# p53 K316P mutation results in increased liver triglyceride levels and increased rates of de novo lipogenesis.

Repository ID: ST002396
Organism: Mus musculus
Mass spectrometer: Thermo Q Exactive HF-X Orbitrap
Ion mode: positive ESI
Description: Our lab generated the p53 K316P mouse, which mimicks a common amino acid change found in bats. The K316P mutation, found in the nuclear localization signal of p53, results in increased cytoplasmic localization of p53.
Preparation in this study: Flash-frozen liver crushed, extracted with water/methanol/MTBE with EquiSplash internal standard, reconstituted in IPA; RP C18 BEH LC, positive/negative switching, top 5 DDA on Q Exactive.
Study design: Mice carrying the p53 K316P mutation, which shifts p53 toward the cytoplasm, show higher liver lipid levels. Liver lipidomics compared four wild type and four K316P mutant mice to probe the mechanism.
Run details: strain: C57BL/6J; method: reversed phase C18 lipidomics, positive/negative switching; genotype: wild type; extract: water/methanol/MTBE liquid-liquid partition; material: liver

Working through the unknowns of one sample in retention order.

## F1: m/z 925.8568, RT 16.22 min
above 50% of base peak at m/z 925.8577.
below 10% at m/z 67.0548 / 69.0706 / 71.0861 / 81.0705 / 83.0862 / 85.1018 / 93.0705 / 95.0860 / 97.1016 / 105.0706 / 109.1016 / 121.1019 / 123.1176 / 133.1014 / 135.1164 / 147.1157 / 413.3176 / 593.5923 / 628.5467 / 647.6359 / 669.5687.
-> Best ion formula, uncertain: C59H114NaO5+.

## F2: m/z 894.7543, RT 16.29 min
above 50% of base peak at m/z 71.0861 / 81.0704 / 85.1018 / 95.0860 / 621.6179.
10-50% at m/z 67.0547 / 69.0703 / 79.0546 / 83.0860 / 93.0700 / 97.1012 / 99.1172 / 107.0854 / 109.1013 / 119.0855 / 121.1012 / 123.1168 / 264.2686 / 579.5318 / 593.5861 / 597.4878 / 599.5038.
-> Best ion formula, uncertain: C57H100NO6+. Likely class: Glycerolipids. The spectrum may be mixed.

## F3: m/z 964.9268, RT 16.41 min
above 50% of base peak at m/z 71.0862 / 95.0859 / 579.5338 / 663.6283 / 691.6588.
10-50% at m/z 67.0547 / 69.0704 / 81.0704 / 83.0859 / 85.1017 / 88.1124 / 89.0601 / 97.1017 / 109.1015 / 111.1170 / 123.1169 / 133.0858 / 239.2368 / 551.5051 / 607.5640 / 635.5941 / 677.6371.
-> Composition C61H122NO6+; not identified further.

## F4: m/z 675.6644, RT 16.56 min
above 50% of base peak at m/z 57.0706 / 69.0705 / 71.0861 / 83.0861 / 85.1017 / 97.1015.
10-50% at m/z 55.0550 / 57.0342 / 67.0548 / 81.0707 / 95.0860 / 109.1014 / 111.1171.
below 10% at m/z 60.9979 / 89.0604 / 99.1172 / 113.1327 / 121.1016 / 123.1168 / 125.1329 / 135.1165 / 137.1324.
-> Low-mass fragments fit 85.1017 C6H13+, 71.0861 C5H11+, 57.0706 C4H9+. Tentative formulas, best first: C45H87O3+, score 0.89. Top candidate: [M+H]+ of C45H86O3.

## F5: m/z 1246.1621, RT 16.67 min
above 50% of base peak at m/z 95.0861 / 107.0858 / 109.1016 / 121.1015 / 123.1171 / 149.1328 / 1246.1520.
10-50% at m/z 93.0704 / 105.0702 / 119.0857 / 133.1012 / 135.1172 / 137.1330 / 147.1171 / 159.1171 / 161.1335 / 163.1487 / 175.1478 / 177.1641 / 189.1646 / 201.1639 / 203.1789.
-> Likely formula C90H148O ([M+H]+, ion C90H149O+).
Ranked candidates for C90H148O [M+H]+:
- 47% Dolichol-18, CC(C)=CCCC(C)=CCCC(C)=CCCC(C)=CCCC(C)=CCCC(C)=CCCC(C)=CCCC(C)=CCCC(C)=CCCC(C)=CCCC(C)=CCCC(C)=CCCC(C)=CCCC(C)=CCCC(C)=CCCC(C)=CCCC(C)=CCCC(C)CCO
- 53% something else

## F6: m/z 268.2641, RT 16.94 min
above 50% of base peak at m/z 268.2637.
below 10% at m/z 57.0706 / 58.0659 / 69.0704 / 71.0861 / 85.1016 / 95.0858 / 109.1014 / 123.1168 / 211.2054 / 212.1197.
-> Composition C17H34NO+; not identified further.

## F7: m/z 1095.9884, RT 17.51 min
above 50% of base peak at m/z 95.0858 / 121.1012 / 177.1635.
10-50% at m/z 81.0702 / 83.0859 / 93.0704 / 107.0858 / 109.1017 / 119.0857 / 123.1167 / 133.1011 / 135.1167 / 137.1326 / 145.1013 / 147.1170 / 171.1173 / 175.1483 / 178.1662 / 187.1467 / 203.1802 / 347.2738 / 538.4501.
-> Low-mass fragments fit 121.1012 C9H13+, 119.0857 C9H11+, 95.0858 C7H11+.

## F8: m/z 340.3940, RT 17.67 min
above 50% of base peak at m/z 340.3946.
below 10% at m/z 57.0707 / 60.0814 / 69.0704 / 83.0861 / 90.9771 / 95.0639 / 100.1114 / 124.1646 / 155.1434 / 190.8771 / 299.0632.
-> Best ion formula, uncertain: C23H50N+. A better scan would help confirm this.

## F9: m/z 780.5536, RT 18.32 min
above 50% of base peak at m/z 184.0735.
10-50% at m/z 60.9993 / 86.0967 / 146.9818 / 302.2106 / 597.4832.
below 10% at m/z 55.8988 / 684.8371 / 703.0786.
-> Best ion formula, uncertain: C42H80NNaO8P+. This ion alone may not settle the call.

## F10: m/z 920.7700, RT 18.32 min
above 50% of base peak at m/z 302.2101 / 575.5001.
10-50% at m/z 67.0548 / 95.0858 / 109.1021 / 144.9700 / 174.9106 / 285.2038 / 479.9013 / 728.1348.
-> Best ion formula, uncertain: C59H102NO6+.

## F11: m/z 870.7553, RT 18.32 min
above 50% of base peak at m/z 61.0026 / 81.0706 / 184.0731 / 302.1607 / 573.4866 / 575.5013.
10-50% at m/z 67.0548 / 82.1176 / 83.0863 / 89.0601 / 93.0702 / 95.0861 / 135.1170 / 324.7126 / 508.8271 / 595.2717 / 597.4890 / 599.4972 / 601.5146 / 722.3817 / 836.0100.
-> Low-mass fragments fit 95.0861 C7H11+, 81.0706 C6H9+, 67.0548 C5H7+.

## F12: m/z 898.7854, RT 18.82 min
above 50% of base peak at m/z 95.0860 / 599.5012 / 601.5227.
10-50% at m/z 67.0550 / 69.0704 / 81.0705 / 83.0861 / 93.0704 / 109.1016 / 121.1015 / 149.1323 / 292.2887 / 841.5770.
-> Composition C57H104NO6+; not identified further.
